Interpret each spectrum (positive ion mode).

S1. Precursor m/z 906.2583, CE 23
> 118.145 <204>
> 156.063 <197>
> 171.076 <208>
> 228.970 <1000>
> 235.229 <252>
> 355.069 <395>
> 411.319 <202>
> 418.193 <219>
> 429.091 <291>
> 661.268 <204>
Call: Likely siloxane background ion. A better scan would help confirm this. (p = 0.93). tR 1746 s.

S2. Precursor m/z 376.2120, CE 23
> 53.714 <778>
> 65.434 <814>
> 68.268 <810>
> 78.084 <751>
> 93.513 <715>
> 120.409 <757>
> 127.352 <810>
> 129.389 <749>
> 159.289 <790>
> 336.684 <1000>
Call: Tentative composition C21H30NO5+. A better scan would help confirm this. Some main peaks are unassigned, so the spectrum may be mixed. tR 1745 s.

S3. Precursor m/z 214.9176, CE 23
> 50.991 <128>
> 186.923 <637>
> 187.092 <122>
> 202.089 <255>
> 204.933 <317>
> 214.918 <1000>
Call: Likely inorganic or metal-containing ion. (p = 0.80). tR 1742 s.

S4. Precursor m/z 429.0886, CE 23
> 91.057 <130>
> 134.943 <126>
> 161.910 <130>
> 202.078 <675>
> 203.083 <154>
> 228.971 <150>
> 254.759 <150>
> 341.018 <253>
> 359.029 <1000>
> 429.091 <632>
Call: Likely siloxane background ion. (p = 0.95). tR 1735 s.

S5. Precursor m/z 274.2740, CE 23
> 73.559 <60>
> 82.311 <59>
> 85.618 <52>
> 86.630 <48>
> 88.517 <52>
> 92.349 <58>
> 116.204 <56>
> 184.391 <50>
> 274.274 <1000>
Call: Tentative composition C16H36NO2+. A better scan would help confirm this. tR 1742 s.

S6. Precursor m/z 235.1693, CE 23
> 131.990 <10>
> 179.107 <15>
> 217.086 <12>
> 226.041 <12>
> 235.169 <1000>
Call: The ion is C15H23O2+. tR 1741 s.

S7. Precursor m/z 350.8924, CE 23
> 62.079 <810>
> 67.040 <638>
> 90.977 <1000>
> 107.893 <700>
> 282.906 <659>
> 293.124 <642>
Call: Likely inorganic or metal-containing ion. A better scan would help confirm this. (p = 0.78). tR 1752 s.

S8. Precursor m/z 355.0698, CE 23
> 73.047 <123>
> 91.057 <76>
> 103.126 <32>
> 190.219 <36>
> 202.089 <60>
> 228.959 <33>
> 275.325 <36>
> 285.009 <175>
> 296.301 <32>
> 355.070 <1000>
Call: Likely siloxane background ion. A better scan would help confirm this. (p = 0.93). tR 1745 s.

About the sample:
Organism or sample type: Homo sapiens
Instrument: Thermo Orbitrap Exploris 240
Study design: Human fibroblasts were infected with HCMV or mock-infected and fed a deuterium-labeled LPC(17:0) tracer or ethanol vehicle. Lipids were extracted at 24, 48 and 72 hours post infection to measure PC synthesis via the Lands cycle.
Run details: strain: HFF-hTERT fibroblasts; treatment: HCMV infection (TB40/E-GFP); material: cultured fibroblast cells; time: 48 hours post infection; sample source: Primary human fibroblast cells (HFF)
Dataset: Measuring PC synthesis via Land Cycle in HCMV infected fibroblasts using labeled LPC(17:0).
